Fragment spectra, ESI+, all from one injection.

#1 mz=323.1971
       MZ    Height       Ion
 109.0040        11 C2H6O3P+
 136.9991       100 C3H6O4P+ loss of C12H26O
 155.0094        13 C3H8O5P+ loss of C12H24
 211.0702         6
Interpretation: Likely butyl 3-dibutoxyphosphorylpropanoate, CCCCOC(=O)CCP(=O)(OCCCC)OCCCC (C15H31O5P, [M+H]+). Class: Organic phosphonic acids and derivatives. Confidence 0.72. Retention time: 6.5 min.
Candidates for C15H31O5P [M+H]+, with the chance of each: butyl 3-dibutoxyphosphorylpropanoate, CCCCOC(=O)CCP(=O)(OCCCC)OCCCC, p=0.72; other, p=0.28

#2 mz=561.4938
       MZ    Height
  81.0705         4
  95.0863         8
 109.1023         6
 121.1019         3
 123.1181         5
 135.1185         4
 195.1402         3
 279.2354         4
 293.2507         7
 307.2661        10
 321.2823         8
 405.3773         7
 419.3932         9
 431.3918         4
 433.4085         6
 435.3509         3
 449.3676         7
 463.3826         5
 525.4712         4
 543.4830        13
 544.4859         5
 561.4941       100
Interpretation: Losses from the precursor: H2O to 543.4830, 2 H2O to 525.4712. Retention time: 6.9 min.

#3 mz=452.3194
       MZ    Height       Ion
  89.0600        21 C4H9O2+
 101.0953        10 C6H13O+
 105.0332         4  C7H5O+
 107.0688         8
 111.0440        12 C6H7O2+
 145.1221        26 C8H17O2+
 149.0594         7 C9H9O2+
 155.0698       100 C8H11O3+
 156.0732        10
 157.0861        25 C8H13O3+
 163.1329        44 C8H19O3+
 173.0802        14 C8H13O4+
 199.0998         4
 217.1060        18 C10H17O5+
 255.1599        12
 261.1296        10
 295.0743         5
 317.1939        26
 449.2487         7
Interpretation: Tentatively Bis[2-(2-butoxyethoxy)ethyl] hexandioate, CCCCOCCOCCOC(=O)CCCCC(=O)OCCOCCOCCCC (C22H42O8, [M+NH4]+). Confidence 0.66. Retention time: 6.7 min.
Candidates for C22H42O8 [M+NH4]+, with the chance of each: Bis[2-(2-butoxyethoxy)ethyl] hexandioate, CCCCOCCOCCOC(=O)CCCCC(=O)OCCOCCOCCCC, p=0.66; bis[2-[2-(2-methylpropoxy)ethoxy]ethyl] hexanedioate, CC(C)COCCOCCOC(=O)CCCCC(=O)OCCOCCOCC(C)C, p=0.05; other, p=0.29

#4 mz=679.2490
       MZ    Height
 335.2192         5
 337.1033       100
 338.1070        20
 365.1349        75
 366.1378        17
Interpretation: Tentative formulas, best first: C36H43N2O7S2+ (score 0.18, explains 100%). Retention time: 6.6 min.

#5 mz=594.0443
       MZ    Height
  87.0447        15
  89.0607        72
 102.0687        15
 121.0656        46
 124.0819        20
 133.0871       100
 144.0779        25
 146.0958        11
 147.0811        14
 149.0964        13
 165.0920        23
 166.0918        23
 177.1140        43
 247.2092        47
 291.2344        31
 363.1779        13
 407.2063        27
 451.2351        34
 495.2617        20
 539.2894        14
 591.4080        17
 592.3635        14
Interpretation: Low-mass fragments fit 146.0958 C10H12N+. Retention time: 6.9 min.

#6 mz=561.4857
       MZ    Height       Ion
  81.0690         5   C6H9+
  95.0848         9  C7H11+
 109.1004         7  C8H13+
 121.1000         4  C9H13+
 123.1161         5  C9H15+
 135.1160         4 C10H15+
 149.1317         3 C11H17+
 209.1526         4 C13H21O2+
 293.2467         7 C19H33O2+
 307.2628         9 C20H35O2+
 321.2787         8 C21H37O2+
 335.2929         3 C22H39O2+
 405.3711         7 C27H49O2+ loss of C9H16O2
 419.3871         8 C28H51O2+ loss of C8H14O2
 431.3519         4 C28H47O3+ loss of C8H18O
 433.4026         5 C29H53O2+ loss of C7H12O2
 449.3620         5 C28H49O4+ loss of C8H16
 463.3760         7 C29H51O4+ loss of C7H14
 543.4756        12 C36H63O3+ loss of H2O
 544.4792         5
 559.3809         4
 561.4859       100 C36H65O4+ (precursor)
Interpretation: Ion formula probably C36H65O4+. Confidence 0.76. Retention time: 6.8 min.

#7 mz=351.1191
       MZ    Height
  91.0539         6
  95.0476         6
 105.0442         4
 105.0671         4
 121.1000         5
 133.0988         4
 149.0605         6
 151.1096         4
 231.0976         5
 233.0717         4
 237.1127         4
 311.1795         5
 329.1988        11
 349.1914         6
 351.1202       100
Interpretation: Ion formula C19H20NaO5+; adduct and structure open. This ion alone may not settle the call. Retention time: 6.4 min.

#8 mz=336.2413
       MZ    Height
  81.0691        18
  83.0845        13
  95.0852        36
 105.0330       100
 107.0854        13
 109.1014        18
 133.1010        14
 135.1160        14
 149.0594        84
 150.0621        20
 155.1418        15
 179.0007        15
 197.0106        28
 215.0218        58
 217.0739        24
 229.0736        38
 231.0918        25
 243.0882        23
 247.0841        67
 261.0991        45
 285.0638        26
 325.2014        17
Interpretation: Likely calcium adduct ion: CaC15H38NO4+. Confidence 0.54. Retention time: 6.2 min.

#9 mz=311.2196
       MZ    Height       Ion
  81.0700         9   C6H9+
  83.0850         5  C6H11+
  91.0556         7
  93.0696        12   C7H9+
  95.0468         4
  95.0848         7  C7H11+
 105.0332        42  C7H5O+
 105.0698         4   C8H9+
 107.0854         5  C8H11+
 111.0435         6 C6H7O2+
 121.0638         5 C8H9O+ loss of C10H22O3
 123.0434         6 C7H7O2+ loss of C11H24O2
 125.0594        23 C7H9O2+ loss of C11H22O2
 135.0792        11 C9H11O+ loss of C9H20O3
 149.0592       100 C9H9O2+ loss of C9H22O2
 149.0959         6 C10H13O+ loss of C8H18O3
 153.0530         5 C8H9O3+ loss of C10H22O
 165.0899        15 C10H13O2+ loss of C8H18O2
 179.1071        21
 193.1231         5
 245.1919         7
 247.2058        13
Interpretation: Ion C18H31O4+, likely [M+H]+ of C18H30O4; structure open. This scan alone may not settle the call. Confidence 0.75. Retention time: 6.5 min.

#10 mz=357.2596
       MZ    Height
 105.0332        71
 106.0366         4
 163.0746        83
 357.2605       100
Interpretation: Unknown. Retention time: 6.6 min.

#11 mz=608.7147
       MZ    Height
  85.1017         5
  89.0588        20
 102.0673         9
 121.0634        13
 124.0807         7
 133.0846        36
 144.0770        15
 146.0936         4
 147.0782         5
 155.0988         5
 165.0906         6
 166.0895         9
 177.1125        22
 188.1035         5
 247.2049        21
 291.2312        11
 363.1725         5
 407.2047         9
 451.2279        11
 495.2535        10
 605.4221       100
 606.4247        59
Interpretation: Low-mass fragments fit 165.0906 C10H13O2+, 89.0588 C4H9O2+. Often a marker: 89.0588 (polyethylene glycol unit); isomers are possible. Retention time: 6.9 min.

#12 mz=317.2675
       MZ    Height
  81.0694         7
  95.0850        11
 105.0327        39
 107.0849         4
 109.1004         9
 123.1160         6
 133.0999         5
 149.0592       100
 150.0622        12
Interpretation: Ion C18H37O4+, likely [M+H]+ of C18H36O4; structure open. Retention time: 6.2 min.

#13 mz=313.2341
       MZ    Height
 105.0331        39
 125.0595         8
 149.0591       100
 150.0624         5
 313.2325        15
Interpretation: Tentative formulas, best first: C16H34NaO4+ (score 0.13, explains 71%). Retention time: 6.6 min.

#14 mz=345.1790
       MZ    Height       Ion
 105.0332       100  C7H5O+
 106.0386        10
 149.0608         5
 163.0747        91 C10H11O2+ loss of C5H20NaO3P
 164.0775         7
 289.1160         8 C11H23NaO5P+ loss of C4H8
 345.1801        15 C15H31NaO5P+ (precursor)
Interpretation: Ion C15H31NaO5P+, likely [M+Na]+ of C15H31O5P; structure open. Class: Organic phosphonic acids and derivatives. This scan alone may not settle the call. Confidence 0.73. Retention time: 6.5 min.
Candidates for C15H31O5P [M+Na]+, with the chance of each: butyl 3-dibutoxyphosphorylpropanoate, CCCCOC(=O)CCP(=O)(OCCCC)OCCCC, p=0.33; butyl 2-dibutoxyphosphorylpropanoate, CCCCOC(=O)C(C)P(=O)(OCCCC)OCCCC, p=0.05; other, p=0.62

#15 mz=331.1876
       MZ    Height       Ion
 105.0328        34  C7H5O+
 119.0485        14  C8H7O+
 149.0590       100 C9H9O2+ loss of C9H19NaO2
 150.0615         9
 163.0751        12 C10H11O2+ loss of C8H17NaO2
 331.1886         6 C18H28NaO4+ (precursor)
Interpretation: Tentatively 2-(2-heptoxyethoxy)ethyl benzoate, CCCCCCCOCCOCCOC(=O)c1ccccc1 (C18H28O4, [M+Na]+). Confidence 0.58. Retention time: 6.4 min.
Candidates for C18H28O4 [M+Na]+, with the chance of each: 2-(2-heptoxyethoxy)ethyl benzoate, CCCCCCCOCCOCCOC(=O)c1ccccc1, p=0.58; other, p=0.42

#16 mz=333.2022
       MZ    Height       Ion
 105.0327        25  C7H5O+
 149.0591       100 C9H9O2+ loss of C9H21NaO2
 150.0619        11
 333.2022         6 C18H30NaO4+ (precursor)
Interpretation: Ion C18H30NaO4+, likely [M+Na]+ of C18H30O4; structure open. This ion alone may not settle the call. Confidence 0.82. Retention time: 6.4 min.

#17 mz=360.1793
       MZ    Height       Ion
 105.0329       100  C7H5O+
 106.0362         7
 163.0750        99 C10H11O2+ loss of C10H15NO3
 164.0783         9
 197.0114         6
 215.0223        11
Interpretation: Tentatively Di(propylene glycol) dibenzoate, CC(COCC(C)OC(=O)c1ccccc1)OC(=O)c1ccccc1 (C20H22O5, [M+NH4]+). Confidence 0.62. Retention time: 6.8 min.
Candidates for C20H22O5 [M+NH4]+, with the chance of each: Di(propylene glycol) dibenzoate, CC(COCC(C)OC(=O)c1ccccc1)OC(=O)c1ccccc1, p=0.62; 2-(2-benzoyloxypropoxy)propyl benzoate, CC(COC(=O)c1ccccc1)OCC(C)OC(=O)c1ccccc1, p=0.14; 2-(1-benzoyloxypropan-2-yloxy)propyl benzoate, CC(COC(=O)c1ccccc1)OC(C)COC(=O)c1ccccc1, p=0.06; 3-(3-benzoyloxypropoxy)propyl benzoate, O=C(OCCCOCCCOC(=O)c1ccccc1)c1ccccc1, p=0.04; other, p=0.14

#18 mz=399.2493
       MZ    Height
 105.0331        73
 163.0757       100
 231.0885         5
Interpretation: Ion formula probably C18H40O7P+. This scan alone may not settle the call. Retention time: 6.9 min.

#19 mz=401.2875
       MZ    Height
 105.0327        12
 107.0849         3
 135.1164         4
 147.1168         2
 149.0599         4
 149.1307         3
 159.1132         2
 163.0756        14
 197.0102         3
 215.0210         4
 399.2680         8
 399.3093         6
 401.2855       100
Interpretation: Low-mass fragments fit 147.1168 C11H15+, 135.1164 C10H15+, 107.0849 C8H11+. Retention time: 6.6 min.

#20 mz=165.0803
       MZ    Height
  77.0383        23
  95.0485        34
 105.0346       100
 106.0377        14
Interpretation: No confident match or formula. Retention time: 6.8 min.

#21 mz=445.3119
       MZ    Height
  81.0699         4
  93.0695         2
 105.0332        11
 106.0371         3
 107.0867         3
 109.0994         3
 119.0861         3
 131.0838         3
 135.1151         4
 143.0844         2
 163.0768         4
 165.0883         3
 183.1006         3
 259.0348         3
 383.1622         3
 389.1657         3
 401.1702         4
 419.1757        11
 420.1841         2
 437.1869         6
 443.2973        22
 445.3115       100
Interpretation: Low-mass fragments fit 143.0844 C11H11+, 93.0695 C7H9+, 81.0699 C6H9+. Retention time: 6.6 min.

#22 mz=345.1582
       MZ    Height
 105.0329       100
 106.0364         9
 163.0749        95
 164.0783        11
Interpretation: Tentative formulas, best first: C14H25N4O4S+ (score 0.46, explains 100%). Retention time: 6.9 min.

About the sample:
Organism or sample type: Homo sapiens
Instrument: maXis
Preparation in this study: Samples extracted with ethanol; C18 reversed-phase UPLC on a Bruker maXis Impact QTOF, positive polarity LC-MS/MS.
Method: C18 RP-UPLC maXis Impact positive mode
Material: oral cavity swab
Clinical group: healthy late preterm infant
MassIVE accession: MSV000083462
